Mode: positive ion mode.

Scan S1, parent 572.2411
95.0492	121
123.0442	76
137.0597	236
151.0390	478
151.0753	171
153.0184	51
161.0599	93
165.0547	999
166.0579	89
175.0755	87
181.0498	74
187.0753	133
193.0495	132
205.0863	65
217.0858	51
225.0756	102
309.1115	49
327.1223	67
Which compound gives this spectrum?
Low-mass fragments fit 123.0442 C7H7O2+, 95.0492 C6H7O+. Candidate ion formulas, none certain: C37H34NO5+, score 0.10. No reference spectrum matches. Retention time: 3.1 min.

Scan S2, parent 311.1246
92.0494	190
108.0444	383
137.0597	772	C8H9O2+
156.0114	686
156.0769	920
161.0598	165	C10H9O2+
187.0754	324	C12H11O2+
191.0857	159	C15H11+
219.0804	394	C16H11O+ (CH9NaO3 lost)
229.1222	174	C15H17O2+ (C2H3NaO2 lost)
245.1027	155
247.0749	242
251.1065	999	C17H15O2+ (H5NaO2 lost)
252.1100	179
279.1009	607
280.1053	170
293.1385	347
311.1268	479	precursor
Which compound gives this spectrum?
Best ion formula, uncertain: C17H20NaO4+. Another ion of the same compound would help confirm this. Estimated probability 0.84. Retention time: 3.1 min.

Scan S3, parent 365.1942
95.0857	87	C7H11+
107.0856	84	C8H11+
121.0650	86	C8H9O+
167.1065	73	C10H15O2+
213.1273	53	C15H17O+
227.1431	90	C16H19O+
241.1589	99	C17H21O+
245.1550	86
255.1747	82	C18H23O+
267.1744	53	C19H23O+ (CH6O5 lost)
283.1687	152	C19H23O2+ (CH6O4 lost)
288.1704	57
289.1779	97
301.1795	195	C19H25O3+ (CH2O2 + H2O lost)
319.1899	66	C19H27O4+ (CH2O2 lost)
329.1752	109	C20H25O4+ (2 H2O lost)
347.1855	272	C20H27O5+ (H2O lost)
365.1937	999	precursor
What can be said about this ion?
Best ion formula, uncertain: C20H29O6+. Estimated probability 0.80. Retention time: 3.1 min.

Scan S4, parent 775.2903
105.0336	79	C7H5O+
107.0489	89	C7H7O+
121.0652	62	C8H9O+
137.0597	229	C8H9O2+
140.0678	77
149.0603	74	C9H9O2+
165.0558	72
167.0701	265	C9H11O3+
175.0366	999	C8H8NaO3+
181.0499	104	C9H9O4+
181.0852	61	C10H13O3+
191.0699	205	C11H11O3+
205.0475	71	C9H10NaO4+
209.0807	243	C11H13O4+
219.0627	66	C10H12NaO4+
323.0895	85	C17H16NaO5+
413.1205	240	C20H22NaO8+
775.2899	271	precursor
Annotation?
C40H48NaO14+; most likely C40H48O14 as [M+Na]+. No structure assigned. Estimated probability 0.78. Retention time: 3.1 min.
Chance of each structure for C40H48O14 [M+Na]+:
- 16% COc1cc(C(O)C(CO)Oc2ccc(C(O)C(CO)Oc3ccc(C4Oc5c(OC)cc(CCCO)cc5C4CO)cc3OC)cc2OC)ccc1O (in silico)
- 84% something else

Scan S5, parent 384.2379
74.0967	536
107.0856	460	C8H11+
121.0648	278	C8H9O+
131.0855	346	C10H11+
156.0768	179
167.1066	485	C10H15O2+
199.1478	454	C15H19+
239.1792	323	C18H23+
245.1537	273
257.1906	246	C18H25O+
267.1740	434	C19H23O+
285.1845	999	C19H25O2+ (CH9NO4 lost)
286.1886	194
303.1945	319	C19H27O3+ (CH7NO3 lost)
311.0798	616
313.1789	410	C20H25O3+ (H9NO3 lost)
331.1899	687	C20H27O4+ (2 H2O + NH3 lost)
332.1943	214
Identity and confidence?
Best ion formula, uncertain: C20H34NO6+. Another ion of the same compound would help confirm this. Estimated probability 0.67. Retention time: 3.1 min.

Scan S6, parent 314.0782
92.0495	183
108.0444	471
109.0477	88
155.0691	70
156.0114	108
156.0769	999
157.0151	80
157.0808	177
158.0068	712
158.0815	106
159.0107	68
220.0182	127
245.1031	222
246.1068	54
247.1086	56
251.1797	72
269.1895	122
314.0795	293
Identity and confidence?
Low-mass fragments fit 158.0815 C7H12NO3+, 108.0444 C6H6NO+, 92.0495 C6H6N+. No formula scored well. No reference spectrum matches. Retention time: 3.1 min.

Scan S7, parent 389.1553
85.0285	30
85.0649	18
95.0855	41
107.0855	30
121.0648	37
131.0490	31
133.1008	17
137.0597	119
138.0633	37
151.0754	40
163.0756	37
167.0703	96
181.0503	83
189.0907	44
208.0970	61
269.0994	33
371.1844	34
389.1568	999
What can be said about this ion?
Candidate ion formulas, none certain: C16H25N2O9+, score 0.71. If right, neutral C16H24N2O9, [M+H]+. If C16H25N2O9+: assigned ions: 269.0994 C8H17N2O8+, 208.0970 C11H14NO3+, 189.0907 C12H13O2+, 181.0503 C9H9O4+, 167.0703 C9H11O3+, 163.0756 C10H11O2+, 151.0754 C9H11O2+, 137.0597 C8H9O2+, 133.1008 C10H13+, 131.0490 C9H7O+, 121.0648 C8H9O+, 107.0855 C8H11+, 95.0855 C7H11+, 85.0649 C5H9O+, 85.0285 C4H5O2+. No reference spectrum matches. Retention time: 3.1 min.

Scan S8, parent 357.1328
105.0697	324	C8H9+
121.0644	279	C8H9O+
133.0648	483	C9H9O+
137.0596	967	C8H9O2+
149.0596	703	C9H9O2+
149.0956	248	C10H13O+
151.0390	437	C8H7O3+
161.0597	628	C10H9O2+
167.0704	259	C9H11O3+
175.0752	313	C11H11O2+
177.0548	851	C10H9O3+
191.0704	248	C11H11O3+
203.0692	377
262.2521	241
280.2633	833
298.2729	999
325.1062	394	C19H17O5+ (CH4O lost)
357.1320	573	precursor
Identity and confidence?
Best ion formula, uncertain: C20H21O6+. Estimated probability 0.80. Retention time: 3.1 min.

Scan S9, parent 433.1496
107.0491	80	C7H7O+
121.0649	63	C8H9O+
137.0596	57	C8H9O2+
161.0599	75	C10H9O2+
167.0703	295	C9H11O3+
175.0751	67	C11H11O2+
181.0494	999	C9H9O4+
182.0529	122
193.0860	66	C11H13O3+
203.0707	59	C12H11O3+
207.0651	93	C11H11O4+
209.0796	72
221.0807	249	C12H13O4+
233.0806	46	C13H13O4+
235.0963	218	C13H15O4+
249.0754	114	C13H13O5+
403.1390	185	C21H23O8+ (CH2O lost)
404.1422	51
Annotation?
C22H25O9+; most likely C22H24O9 as [M+H]+. No structure assigned. Estimated probability 0.86. Retention time: 3.2 min.

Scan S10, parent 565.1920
57.0340	47	C3H5O+
69.0338	55	C4H5O+
71.0494	445	C4H7O+
85.0285	537	C4H5O2+
121.0647	23
129.0545	183	C6H9O3+
131.0490	52	C9H7O+
147.0651	24
153.0182	106	C7H5O4+
171.0287	55	C7H7O5+
195.0288	56	C9H7O5+
257.0806	999	C15H13O4+
258.0838	158
269.0804	28
299.0905	51	C17H15O5+
323.0910	49	C19H15O5+
367.1177	38
447.3471	33
Best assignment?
[M+H]+ of C27H32O13; a weak lead is CC1OC(OCC2OC(Oc3cc(O)c4c(c3)OC(c3ccccc3)CC4=O)C(O)C(O)C2O)C(O)C(O)C1O or something close to it. Estimated probability 0.53. Retention time: 3.2 min.
Chance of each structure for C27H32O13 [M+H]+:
- 33% CC1OC(OCC2OC(Oc3cc(O)c4c(c3)OC(c3ccccc3)CC4=O)C(O)C(O)C2O)C(O)C(O)C1O
- 11% Pinocembrin 7-rhamnosylglucoside, CC1OC(OC2C(Oc3cc(O)c4c(c3)OC(c3ccccc3)CC4=O)OC(CO)C(O)C2O)C(O)C(O)C1O
- 56% something else

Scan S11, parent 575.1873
121.0647	304	C8H9O+
122.0681	35
131.0489	26	C9H7O+
137.0596	164	C8H9O2+
140.0678	33
163.0755	29	C10H11O2+
165.0549	22	C9H9O3+
167.0703	195	C9H11O3+
177.0558	25
179.0692	22
187.0753	23	C12H11O2+
201.0535	30
202.1068	74
215.0674	69	C11H12NaO3+
225.1094	28	C10H18NaO4+
325.1037	29	C17H18NaO5+
383.1487	68	C22H23O6+
575.1887	999	precursor
What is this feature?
Best ion formula, uncertain: C30H32NaO10+. Another ion of the same compound would help confirm this. Estimated probability 0.76. Retention time: 3.2 min.

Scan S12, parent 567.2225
107.0492	114	C7H7O+
111.0439	98	C6H7O2+
137.0597	210	C8H9O2+
147.0441	104	C9H7O2+
153.0546	572	C8H9O3+
161.0599	242	C10H9O2+
167.0702	999	C9H11O3+
175.0752	253	C11H11O2+
184.0733	150	C9H12O4+•
187.0754	310	C12H11O2+
191.0702	132	C11H11O3+
281.1171	123	C18H17O3+
307.0958	227	C19H15O4+
309.1104	131
339.1225	566	C20H19O5+
340.1271	135
341.1377	175	C20H21O5+
351.1221	137	C21H19O5+
Identity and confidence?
Best ion formula, uncertain: C31H35O10+. Estimated probability 0.77. Retention time: 3.2 min.

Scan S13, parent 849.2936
121.0648	187	C8H9O+
137.0593	115	C8H9O2+
147.0442	249	C9H7O2+
165.0544	39
167.0696	103	C9H11O3+
175.0366	999	C8H8NaO3+
176.0409	39
181.0492	43	C9H9O4+
191.0711	33
205.0470	667	C9H10NaO4+
206.0500	38
256.0706	102	C13H13NaO4+•
383.1499	35
429.1495	40	C30H21O3+
439.1352	45
469.1464	97	C23H26NaO9+
831.2766	37
849.2919	48	precursor
What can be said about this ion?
C42H50NaO17+; most likely C42H50O17 as [M+Na]+. No structure assigned. Estimated probability 0.86. Retention time: 3.3 min.

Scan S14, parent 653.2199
91.9267	42
107.0492	78	C7H7O+
121.0648	561	C8H9O+
122.0681	34
137.0595	140	C8H9O2+
147.0440	556	C9H7O2+
151.0751	36
165.0547	48	C9H9O3+
167.0706	93	C9H11O3+
205.0472	999	C9H10NaO4+
206.0510	79
230.0548	135	C11H11NaO4+•
231.0625	35
415.1377	75
429.1534	36
456.1375	122	C22H25NaO9+•
457.1454	35
653.2205	369	precursor
What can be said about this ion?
[M+Na]+ of C32H38O13; a weak lead is CC=C1C(OC2OC(CO)C(O)C(O)C2O)OC=C(C(=O)OCCc2ccc(O)cc2)C1CC(=O)OCCc1ccc(O)cc1 or something close to it. Estimated probability 0.56. Retention time: 3.3 min.

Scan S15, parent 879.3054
93.1229	25
137.0598	135	C8H9O2+
151.0755	35
165.0544	30
167.0703	37
175.0365	98	C8H8NaO3+
177.0539	41	C10H9O3+
181.0495	27
205.0470	999	C9H10NaO4+
206.0504	38
218.0558	36
219.0625	43	C10H12NaO4+
232.0708	44
249.0724	44	C11H14NaO5+
360.3201	25
429.1516	134	C21H26NaO8+
469.1466	135	C23H26NaO9+
621.8334	27
Which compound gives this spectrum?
Best ion formula, uncertain: C43H52NaO18+. Estimated probability 0.66. Retention time: 3.3 min.

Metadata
Source: Mus musculus
MS platform: Q Exactive
Preparation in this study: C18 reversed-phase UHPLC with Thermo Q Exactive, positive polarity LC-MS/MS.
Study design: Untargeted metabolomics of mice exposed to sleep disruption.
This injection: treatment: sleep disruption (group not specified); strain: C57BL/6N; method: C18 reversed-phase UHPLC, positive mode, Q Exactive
Title: ONR MouseStudy
Accession: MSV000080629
